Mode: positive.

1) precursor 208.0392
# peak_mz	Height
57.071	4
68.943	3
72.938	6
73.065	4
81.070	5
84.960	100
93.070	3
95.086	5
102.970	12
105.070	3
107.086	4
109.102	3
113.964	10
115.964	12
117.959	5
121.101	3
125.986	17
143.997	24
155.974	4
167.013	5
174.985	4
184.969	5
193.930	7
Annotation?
Likely inorganic or metal-containing ion. It comes off at 0.8 min.

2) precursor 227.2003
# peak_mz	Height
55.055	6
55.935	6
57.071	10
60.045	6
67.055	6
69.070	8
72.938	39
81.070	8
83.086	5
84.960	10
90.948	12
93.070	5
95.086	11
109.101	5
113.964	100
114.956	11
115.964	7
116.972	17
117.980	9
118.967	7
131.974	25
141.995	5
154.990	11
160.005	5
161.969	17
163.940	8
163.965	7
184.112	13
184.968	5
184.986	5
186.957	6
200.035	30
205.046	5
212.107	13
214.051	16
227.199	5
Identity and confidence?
C14H27O2+; most likely C14H26O2 as [M+H]+. No structure assigned. Much of the strong signal is not assigned to this ion. It comes off at 0.9 min.

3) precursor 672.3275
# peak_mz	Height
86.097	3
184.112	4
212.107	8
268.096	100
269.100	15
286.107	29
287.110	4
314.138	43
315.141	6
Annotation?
Tentative formulas, best first: C38H46N3O8+ (score 0.08, explains 100%). It comes off at 0.8 min.

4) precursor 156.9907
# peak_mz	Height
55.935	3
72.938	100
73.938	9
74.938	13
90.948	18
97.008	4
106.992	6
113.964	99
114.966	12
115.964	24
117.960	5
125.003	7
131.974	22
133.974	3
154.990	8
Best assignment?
Likely inorganic or metal-containing ion. It comes off at 0.9 min.

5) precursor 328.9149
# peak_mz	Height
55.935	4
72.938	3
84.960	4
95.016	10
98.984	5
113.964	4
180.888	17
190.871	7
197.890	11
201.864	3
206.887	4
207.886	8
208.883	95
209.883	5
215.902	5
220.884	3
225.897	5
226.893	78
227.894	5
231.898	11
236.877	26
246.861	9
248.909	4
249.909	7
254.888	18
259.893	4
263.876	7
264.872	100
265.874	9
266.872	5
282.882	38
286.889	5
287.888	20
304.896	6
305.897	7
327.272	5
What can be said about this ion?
Likely inorganic or metal-containing ion. It comes off at 0.9 min.

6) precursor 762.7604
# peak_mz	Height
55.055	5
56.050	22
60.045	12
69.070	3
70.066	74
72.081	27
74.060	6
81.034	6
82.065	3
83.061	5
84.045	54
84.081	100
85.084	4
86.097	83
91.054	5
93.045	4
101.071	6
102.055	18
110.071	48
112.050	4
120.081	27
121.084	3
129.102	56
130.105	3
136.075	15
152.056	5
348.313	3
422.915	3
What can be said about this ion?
Low-mass fragments fit 129.102 C6H13N2O+, 120.081 C8H10N+, 110.071 C5H8N3+, 102.055 C4H8NO2+, 101.071 C4H9N2O+, 86.097 C5H12N+, 84.081 C5H10N+, 84.045 C4H6NO+, 83.061 C4H7N2+, 81.034 C5H5O+, 74.060 C3H8NO+, 72.081 C4H10N+, 70.066 C4H8N+, 60.045 C2H6NO+, 56.050 C3H6N+. It comes off at 0.9 min.

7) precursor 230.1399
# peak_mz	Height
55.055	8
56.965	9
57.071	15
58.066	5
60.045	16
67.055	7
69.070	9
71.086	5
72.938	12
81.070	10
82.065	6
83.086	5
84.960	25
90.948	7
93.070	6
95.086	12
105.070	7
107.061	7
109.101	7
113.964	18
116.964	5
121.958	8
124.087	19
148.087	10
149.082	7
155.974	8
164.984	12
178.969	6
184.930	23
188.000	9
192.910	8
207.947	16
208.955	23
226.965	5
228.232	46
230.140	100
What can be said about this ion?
Tentative composition C12H16N5+. The call may need more than this one scan. It comes off at 0.9 min.

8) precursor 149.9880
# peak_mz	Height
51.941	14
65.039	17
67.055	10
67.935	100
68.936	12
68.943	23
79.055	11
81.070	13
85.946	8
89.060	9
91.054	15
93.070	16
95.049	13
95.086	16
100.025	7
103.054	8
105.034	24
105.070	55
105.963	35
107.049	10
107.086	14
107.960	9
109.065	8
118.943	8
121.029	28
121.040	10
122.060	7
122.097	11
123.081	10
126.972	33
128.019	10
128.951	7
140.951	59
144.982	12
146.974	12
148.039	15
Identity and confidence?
No confident match or formula. It comes off at 0.8 min.

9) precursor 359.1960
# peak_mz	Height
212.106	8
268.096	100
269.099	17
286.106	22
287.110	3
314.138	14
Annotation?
Tentative composition C20H27N2O4+. Much of the strong signal is not assigned to this ion. It comes off at 0.9 min.

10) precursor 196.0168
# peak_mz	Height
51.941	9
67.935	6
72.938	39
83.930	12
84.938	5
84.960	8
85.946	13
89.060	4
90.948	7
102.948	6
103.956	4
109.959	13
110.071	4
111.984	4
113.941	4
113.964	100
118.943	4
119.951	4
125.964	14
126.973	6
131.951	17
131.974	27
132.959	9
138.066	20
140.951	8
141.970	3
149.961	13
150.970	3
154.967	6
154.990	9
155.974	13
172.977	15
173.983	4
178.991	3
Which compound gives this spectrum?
Likely inorganic or metal-containing ion. It comes off at 0.8 min.

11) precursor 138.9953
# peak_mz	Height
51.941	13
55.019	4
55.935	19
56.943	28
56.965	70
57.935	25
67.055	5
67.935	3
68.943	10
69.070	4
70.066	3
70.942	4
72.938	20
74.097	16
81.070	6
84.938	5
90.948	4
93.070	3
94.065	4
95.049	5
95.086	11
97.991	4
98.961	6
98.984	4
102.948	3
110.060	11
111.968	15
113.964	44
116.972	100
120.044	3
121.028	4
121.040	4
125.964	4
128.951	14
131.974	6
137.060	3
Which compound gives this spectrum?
Likely inorganic or metal-containing ion. It comes off at 0.9 min.

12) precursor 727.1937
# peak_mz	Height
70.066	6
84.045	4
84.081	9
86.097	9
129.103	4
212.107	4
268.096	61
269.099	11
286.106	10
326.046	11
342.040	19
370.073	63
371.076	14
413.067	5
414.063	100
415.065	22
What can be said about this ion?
Low-mass fragments fit 86.097 C5H12N+, 84.081 C5H10N+, 70.066 C4H8N+. It comes off at 0.8 min.

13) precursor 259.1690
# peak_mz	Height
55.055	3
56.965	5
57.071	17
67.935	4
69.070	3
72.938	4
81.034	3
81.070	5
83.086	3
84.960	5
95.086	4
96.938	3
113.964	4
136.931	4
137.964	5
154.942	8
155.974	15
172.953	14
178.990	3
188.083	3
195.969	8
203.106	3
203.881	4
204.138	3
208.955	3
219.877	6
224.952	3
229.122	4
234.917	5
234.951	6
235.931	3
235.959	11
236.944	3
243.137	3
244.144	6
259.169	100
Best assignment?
Tentative composition C17H23O2+. It comes off at 0.9 min.

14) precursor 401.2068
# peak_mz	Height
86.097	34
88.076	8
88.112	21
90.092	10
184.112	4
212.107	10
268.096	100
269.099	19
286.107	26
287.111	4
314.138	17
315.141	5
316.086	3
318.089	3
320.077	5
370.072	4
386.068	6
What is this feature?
Low-mass fragments fit 90.092 C4H12NO+, 88.112 C5H14N+, 88.076 C4H10NO+, 86.097 C5H12N+. Tentative formulas, best first: C22H29N2O5+ (score 0.49, explains 66%). It comes off at 0.8 min.

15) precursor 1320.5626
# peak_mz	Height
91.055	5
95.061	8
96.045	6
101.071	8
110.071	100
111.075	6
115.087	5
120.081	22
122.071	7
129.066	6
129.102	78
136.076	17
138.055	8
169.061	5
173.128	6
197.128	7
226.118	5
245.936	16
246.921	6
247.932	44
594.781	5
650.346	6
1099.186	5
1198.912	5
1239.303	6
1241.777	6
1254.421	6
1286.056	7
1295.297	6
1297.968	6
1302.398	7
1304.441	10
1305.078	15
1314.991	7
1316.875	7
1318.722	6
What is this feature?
Low-mass fragments fit 169.061 C7H9N2O3+, 138.055 C7H8NO2+, 129.066 C5H9N2O2+, 122.071 C6H8N3+, 120.081 C8H10N+, 115.087 C5H11N2O+, 110.071 C5H8N3+, 101.071 C4H9N2O+, 96.045 C5H6NO+, 95.061 C5H7N2+, 91.055 C7H7+. It comes off at 0.9 min.

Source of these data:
MS platform: Q Exactive Plus
Run type: pooled QC
Method: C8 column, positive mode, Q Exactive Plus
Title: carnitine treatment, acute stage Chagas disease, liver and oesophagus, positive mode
